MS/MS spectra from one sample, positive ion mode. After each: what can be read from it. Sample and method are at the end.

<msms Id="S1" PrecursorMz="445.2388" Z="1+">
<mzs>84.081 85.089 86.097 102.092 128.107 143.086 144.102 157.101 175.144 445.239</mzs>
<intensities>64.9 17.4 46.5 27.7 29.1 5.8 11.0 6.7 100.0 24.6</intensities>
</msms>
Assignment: Small ions: 157.101 C12H13+, 144.102 C7H14NO2+, 143.086 C11H11+, 128.107 C7H14NO+, 102.092 C5H12NO+, 86.097 C5H12N+, 84.081 C5H10N+. Often a marker: 86.097 (leucine or isoleucine immonium), 84.081 (lysine or pipecolate immonium); isomers are possible. Elutes at 9.0 min.

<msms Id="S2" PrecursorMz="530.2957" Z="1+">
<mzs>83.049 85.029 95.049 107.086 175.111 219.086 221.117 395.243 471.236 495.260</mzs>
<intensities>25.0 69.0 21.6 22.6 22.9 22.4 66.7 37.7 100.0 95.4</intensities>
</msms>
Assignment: Losses from the precursor: H2O + NH3 to 495.260. Small ions: 107.086 C8H11+, 95.049 C6H7O+, 85.029 C4H5O2+, 83.049 C5H7O+. Elutes at 9.1 min.

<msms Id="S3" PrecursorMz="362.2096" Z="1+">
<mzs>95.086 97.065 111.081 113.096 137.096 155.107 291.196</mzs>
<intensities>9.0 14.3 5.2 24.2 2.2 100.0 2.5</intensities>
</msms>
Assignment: Ranked ion formulas (unconfirmed): C17H33NO5P+ (score 0.60, explains 97%). If right, neutral C17H32NO5P, [M+H]+. Under C17H33NO5P+: peaks explained: 155.107 C9H15O2+, 113.096 C7H13O+, 111.081 C7H11O+, 97.065 C6H9O+, 95.086 C7H11+. Elutes at 9.1 min.

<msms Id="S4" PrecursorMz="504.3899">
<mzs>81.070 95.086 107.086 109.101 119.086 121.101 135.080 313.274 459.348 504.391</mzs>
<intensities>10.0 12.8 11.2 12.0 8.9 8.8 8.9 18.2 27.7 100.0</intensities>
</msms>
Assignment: Small ions: 135.080 C9H11O+, 119.086 C9H11+, 109.101 C8H13+, 107.086 C8H11+, 95.086 C7H11+, 81.070 C6H9+. Elutes at 9.9 min.

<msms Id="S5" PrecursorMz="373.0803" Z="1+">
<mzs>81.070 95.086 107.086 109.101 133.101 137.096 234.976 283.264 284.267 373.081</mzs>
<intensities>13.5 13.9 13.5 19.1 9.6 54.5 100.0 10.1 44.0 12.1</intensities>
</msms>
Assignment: Small ions: 137.096 C9H13O+, 133.101 C10H13+, 109.101 C8H13+, 107.086 C8H11+, 95.086 C7H11+, 81.070 C6H9+. Elutes at 10.1 min.

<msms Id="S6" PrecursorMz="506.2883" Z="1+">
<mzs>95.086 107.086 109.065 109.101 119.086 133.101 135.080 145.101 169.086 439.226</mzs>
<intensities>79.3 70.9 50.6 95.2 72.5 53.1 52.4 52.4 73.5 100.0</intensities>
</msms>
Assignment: Small ions: 145.101 C11H13+, 135.080 C9H11O+, 133.101 C10H13+, 119.086 C9H11+, 109.101 C8H13+, 109.065 C7H9O+, 107.086 C8H11+, 95.086 C7H11+. Elutes at 10.3 min.

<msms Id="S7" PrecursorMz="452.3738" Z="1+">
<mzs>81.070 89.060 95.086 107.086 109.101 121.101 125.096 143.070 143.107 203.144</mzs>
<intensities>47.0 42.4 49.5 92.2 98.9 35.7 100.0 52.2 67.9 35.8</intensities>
<label>"C6H9+" "" "C7H11+" "C8H11+" "C8H13+" "" "C8H13O+" "C7H11O3+" "C8H15O2+" "C14H19O+"</label>
</msms>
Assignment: C27H50NO4+; most likely C27H46O4 as [M+NH4]+. No structure assigned. Elutes at 10.3 min.

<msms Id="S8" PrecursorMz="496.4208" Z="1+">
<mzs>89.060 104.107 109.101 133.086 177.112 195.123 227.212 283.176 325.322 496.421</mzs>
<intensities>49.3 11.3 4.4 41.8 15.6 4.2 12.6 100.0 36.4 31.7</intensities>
<label>"" "" "C8H13+" "" "" "C8H19O5+" "" "C12H27O7+" "" "precursor"</label>
</msms>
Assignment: C26H58NO7+; most likely C26H54O7 as [M+NH4]+. No structure assigned. This scan alone may not settle the call. Elutes at 10.5 min.
Possible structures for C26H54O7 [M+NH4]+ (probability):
3,6,9,12,15,18-Hexaoxadotriacontan-1-ol, CCCCCCCCCCCCCCOCCOCCOCCOCCOCCOCCO: 28%
CCCCCCCCCCCCC(C)OCCOCCOCCOCCOCCOCCO (in silico): 5%
not listed: 67%

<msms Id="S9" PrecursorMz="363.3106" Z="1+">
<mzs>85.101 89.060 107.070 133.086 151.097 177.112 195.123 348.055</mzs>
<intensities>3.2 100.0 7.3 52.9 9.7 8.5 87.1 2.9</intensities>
<label>"" "" "C4H11O3+" "" "C6H15O4+" "" "C8H19O5+" ""</label>
</msms>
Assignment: [M+H]+ of C20H42O5; a weak lead is 3,6,9,12-Tetraoxatetracosan-1-ol, CCCCCCCCCCCCOCCOCCOCCOCCO or something close to it. Likely class: Organooxygen compounds. Elutes at 10.5 min.
Possible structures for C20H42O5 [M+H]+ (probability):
3,6,9,12-Tetraoxatetracosan-1-ol, CCCCCCCCCCCCOCCOCCOCCOCCO: 50%
2-[2-[2-(2-dodecan-2-yloxyethoxy)ethoxy]ethoxy]ethanol, CCCCCCCCCCC(C)OCCOCCOCCOCCO: 8%
not listed: 42%

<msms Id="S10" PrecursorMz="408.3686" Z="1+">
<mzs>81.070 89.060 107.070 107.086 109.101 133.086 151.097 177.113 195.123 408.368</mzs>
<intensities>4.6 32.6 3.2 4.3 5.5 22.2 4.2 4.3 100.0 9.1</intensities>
<label>"C6H9+" "" "" "C8H11+" "C8H13+" "" "C6H15O4+" "" "C8H19O5+" "precursor"</label>
</msms>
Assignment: [M+NH4]+ of C22H46O5; a weak lead is 2-[2-[2-(2-tetradecoxyethoxy)ethoxy]ethoxy]ethanol, CCCCCCCCCCCCCCOCCOCCOCCOCCO or something close to it. Elutes at 10.5 min.
Possible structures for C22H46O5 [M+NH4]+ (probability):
2-[2-[2-(2-tetradecoxyethoxy)ethoxy]ethoxy]ethanol, CCCCCCCCCCCCCCOCCOCCOCCOCCO: 58%
not listed: 42%

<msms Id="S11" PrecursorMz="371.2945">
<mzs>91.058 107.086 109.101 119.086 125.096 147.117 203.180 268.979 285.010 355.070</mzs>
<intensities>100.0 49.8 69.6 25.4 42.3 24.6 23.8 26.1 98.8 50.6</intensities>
<label>"" "C8H11+" "C8H13+" "C9H11+" "C8H13O+" "C11H15+" "C15H23+" "" "" ""</label>
</msms>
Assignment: C25H39O2+; most likely C25H38O2 as [M+H]+. No structure assigned. Elutes at 11.4 min.

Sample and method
Source given for the study: Ocean Environmental Samples
Mass spectrometer: Q Exactive
Method: Q Exactive
Title: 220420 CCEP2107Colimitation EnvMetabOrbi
Keywords: Ocean
Repository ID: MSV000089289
